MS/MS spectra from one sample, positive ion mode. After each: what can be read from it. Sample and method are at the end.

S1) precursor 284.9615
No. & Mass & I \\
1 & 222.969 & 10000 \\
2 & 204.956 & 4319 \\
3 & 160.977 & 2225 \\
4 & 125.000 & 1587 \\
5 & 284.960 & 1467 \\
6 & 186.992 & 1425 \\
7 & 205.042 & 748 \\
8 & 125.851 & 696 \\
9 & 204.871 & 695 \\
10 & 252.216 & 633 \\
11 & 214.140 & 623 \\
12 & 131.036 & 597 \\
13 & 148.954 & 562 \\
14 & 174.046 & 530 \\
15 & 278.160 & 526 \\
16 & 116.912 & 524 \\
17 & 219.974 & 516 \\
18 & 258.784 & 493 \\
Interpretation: Tentatively Tris(2-chloroethyl) phosphate, O=P(OCCCl)(OCCCl)OCCCl (C6H12Cl3O4P, [M+H]+). This scan alone may not settle the call. (p = 0.57). RT = 11.6 min.
Candidates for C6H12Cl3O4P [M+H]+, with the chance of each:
Tris(2-chloroethyl) phosphate, O=P(OCCCl)(OCCCl)OCCCl 0.57
something else 0.43

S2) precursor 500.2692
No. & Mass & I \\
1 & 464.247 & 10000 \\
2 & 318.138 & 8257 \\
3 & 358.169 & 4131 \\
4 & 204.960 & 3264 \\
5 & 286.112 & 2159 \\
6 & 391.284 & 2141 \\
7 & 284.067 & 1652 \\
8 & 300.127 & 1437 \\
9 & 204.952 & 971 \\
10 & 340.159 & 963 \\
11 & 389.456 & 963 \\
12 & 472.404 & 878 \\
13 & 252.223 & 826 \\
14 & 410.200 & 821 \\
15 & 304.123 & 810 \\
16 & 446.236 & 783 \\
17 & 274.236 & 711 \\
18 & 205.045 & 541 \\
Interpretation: Losses from the precursor: 2 H2O to 464.247. Formula candidates: C25H44NO5P2+ (score 0.17, explains 69%). RT = 12.6 min

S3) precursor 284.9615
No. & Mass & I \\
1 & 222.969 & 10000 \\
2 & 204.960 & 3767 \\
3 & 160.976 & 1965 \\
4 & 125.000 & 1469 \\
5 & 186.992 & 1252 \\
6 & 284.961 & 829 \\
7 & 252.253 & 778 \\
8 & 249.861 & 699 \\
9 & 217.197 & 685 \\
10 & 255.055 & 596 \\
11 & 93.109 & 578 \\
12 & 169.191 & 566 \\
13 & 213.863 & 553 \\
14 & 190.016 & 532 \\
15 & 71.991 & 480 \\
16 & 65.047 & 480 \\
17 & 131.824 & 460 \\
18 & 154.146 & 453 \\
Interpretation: [M+H]+ of C6H12Cl3O4P, probably Tris(2-chloroethyl) phosphate, O=P(OCCCl)(OCCCl)OCCCl. Likely class: Organic phosphoric acids and derivatives. This scan alone may not settle the call. (p = 0.89). RT = 12.7 min.
Candidates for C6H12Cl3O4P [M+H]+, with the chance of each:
Tris(2-chloroethyl) phosphate, O=P(OCCCl)(OCCCl)OCCCl 0.89
something else 0.11

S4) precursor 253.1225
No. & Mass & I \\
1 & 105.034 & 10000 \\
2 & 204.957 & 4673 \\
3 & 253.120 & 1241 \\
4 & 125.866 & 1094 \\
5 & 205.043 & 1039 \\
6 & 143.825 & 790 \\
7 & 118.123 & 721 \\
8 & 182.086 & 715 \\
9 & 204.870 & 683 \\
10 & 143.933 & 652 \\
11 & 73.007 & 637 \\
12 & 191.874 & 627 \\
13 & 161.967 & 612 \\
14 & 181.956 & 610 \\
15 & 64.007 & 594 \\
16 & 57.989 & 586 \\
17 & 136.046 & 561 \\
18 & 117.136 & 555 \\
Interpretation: Best ion formula, uncertain: C17H17O2+. This scan alone may not settle the call. (p = 0.70). RT = 10.5 min.
Peaks:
253.120: C17H17O2+ (precursor)
105.034: C7H5O+

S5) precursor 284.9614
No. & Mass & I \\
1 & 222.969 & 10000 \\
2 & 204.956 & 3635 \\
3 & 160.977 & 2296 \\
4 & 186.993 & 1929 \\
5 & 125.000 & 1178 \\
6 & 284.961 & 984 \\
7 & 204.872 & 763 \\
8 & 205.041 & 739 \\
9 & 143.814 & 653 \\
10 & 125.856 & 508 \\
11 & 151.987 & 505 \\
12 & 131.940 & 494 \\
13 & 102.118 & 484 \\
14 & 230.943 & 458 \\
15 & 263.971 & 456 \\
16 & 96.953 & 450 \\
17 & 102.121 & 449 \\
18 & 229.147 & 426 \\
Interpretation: Ion formula C6H13Cl3O4P+; adduct and structure open. This scan alone may not settle the call. RT = 11.4 min

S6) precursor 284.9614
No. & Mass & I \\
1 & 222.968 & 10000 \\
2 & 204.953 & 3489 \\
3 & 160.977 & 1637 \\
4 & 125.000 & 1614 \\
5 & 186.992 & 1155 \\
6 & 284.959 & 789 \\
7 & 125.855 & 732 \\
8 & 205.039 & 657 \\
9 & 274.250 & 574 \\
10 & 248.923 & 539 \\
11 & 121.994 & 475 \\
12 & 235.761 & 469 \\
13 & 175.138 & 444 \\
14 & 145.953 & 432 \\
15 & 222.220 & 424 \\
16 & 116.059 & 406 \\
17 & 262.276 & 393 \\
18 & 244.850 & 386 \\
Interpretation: [M+H]+ of C6H12Cl3O4P, probably Tris(2-chloroethyl) phosphate, O=P(OCCCl)(OCCCl)OCCCl. This scan alone may not settle the call. (p = 0.84). RT = 11.4 min.
Candidates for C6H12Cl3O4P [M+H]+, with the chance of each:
Tris(2-chloroethyl) phosphate, O=P(OCCCl)(OCCCl)OCCCl 0.84
something else 0.16

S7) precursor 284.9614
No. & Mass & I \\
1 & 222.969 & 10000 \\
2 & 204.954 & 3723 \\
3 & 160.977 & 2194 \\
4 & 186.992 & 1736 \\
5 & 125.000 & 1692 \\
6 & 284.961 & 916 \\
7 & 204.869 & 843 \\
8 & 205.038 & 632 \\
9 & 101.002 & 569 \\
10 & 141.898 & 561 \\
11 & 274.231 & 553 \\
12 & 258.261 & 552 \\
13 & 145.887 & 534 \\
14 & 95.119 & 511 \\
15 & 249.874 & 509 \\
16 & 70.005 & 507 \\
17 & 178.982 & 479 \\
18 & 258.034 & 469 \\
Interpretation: [M+H]+ of C6H12Cl3O4P, probably Tris(2-chloroethyl) phosphate, O=P(OCCCl)(OCCCl)OCCCl. This scan alone may not settle the call. (p = 0.85). RT = 12.8 min.
Candidates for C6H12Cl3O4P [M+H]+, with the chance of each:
Tris(2-chloroethyl) phosphate, O=P(OCCCl)(OCCCl)OCCCl 0.85
something else 0.15

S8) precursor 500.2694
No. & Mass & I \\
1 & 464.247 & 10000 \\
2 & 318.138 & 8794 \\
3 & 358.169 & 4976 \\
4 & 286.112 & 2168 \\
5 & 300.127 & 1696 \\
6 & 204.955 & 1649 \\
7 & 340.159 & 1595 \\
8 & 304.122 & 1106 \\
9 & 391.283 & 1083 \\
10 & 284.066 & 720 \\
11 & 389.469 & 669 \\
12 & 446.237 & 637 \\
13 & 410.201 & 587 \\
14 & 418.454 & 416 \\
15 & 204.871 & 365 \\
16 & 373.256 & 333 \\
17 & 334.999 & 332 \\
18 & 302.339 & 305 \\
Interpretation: Losses from the precursor: 2 H2O to 464.247. RT = 12.5 min

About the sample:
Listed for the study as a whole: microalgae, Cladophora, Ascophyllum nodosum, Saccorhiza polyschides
Mass spectrometer: LTQ Orbitrap
Material: microalgal culture extract
Extract: ethyl acetate
Strain: CCAP 941-1A
Data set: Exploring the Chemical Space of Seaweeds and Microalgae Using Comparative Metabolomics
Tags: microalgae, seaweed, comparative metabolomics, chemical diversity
